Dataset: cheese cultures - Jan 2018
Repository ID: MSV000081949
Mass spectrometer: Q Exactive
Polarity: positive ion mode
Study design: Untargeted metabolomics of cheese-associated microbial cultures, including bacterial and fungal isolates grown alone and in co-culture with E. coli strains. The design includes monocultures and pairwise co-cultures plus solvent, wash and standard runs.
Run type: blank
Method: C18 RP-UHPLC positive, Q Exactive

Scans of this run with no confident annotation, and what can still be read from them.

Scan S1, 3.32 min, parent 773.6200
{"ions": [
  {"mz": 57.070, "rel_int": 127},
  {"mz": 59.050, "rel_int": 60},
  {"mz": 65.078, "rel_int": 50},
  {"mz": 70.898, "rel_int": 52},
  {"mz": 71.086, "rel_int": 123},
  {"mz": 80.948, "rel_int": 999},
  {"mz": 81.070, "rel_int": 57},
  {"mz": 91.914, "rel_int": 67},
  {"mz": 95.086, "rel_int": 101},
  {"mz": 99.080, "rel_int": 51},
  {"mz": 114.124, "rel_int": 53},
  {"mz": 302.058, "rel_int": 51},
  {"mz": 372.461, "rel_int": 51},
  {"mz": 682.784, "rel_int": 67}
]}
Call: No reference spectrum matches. No confident formula. By mass alone: 95.086 C7H11+, 81.070 C6H9+, 71.086 C5H11+, 59.050 C3H7O+, 57.070 C4H9+.

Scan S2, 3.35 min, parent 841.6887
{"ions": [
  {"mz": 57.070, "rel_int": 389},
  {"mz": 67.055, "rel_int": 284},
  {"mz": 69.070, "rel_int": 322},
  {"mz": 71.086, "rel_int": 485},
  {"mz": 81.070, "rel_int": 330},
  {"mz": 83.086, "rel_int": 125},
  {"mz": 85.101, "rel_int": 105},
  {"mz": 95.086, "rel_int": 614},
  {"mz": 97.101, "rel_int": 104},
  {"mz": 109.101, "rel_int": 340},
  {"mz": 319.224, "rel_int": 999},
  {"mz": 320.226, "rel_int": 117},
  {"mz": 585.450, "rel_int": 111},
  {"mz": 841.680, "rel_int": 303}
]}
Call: Tentative composition C51H94NaO7+.
Fragment ions: 57.070 C4H9+ | 67.055 C5H7+ | 69.070 C5H9+ | 71.086 C5H11+ | 81.070 C6H9+ | 83.086 C6H11+ | 85.101 C6H13+ | 95.086 C7H11+ | 97.101 C7H13+ | 109.101 C8H13+ | 319.224 C18H32NaO3+ | 585.450 C35H62NaO5+ | 841.680 C51H94NaO7+ precursor

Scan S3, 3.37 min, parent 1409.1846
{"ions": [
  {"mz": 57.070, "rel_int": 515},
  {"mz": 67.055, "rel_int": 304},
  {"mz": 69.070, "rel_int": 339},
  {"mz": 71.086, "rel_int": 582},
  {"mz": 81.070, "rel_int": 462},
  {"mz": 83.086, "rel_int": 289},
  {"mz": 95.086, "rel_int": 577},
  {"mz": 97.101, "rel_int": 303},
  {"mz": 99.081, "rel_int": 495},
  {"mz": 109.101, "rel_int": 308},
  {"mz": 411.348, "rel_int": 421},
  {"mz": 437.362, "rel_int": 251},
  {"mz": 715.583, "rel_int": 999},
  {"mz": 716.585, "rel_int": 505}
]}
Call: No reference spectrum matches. No confident formula. By mass alone: 109.101 C8H13+, 99.081 C6H11O+, 97.101 C7H13+, 95.086 C7H11+, 83.086 C6H11+, 81.070 C6H9+, 71.086 C5H11+, 69.070 C5H9+, 67.055 C5H7+, 57.070 C4H9+.
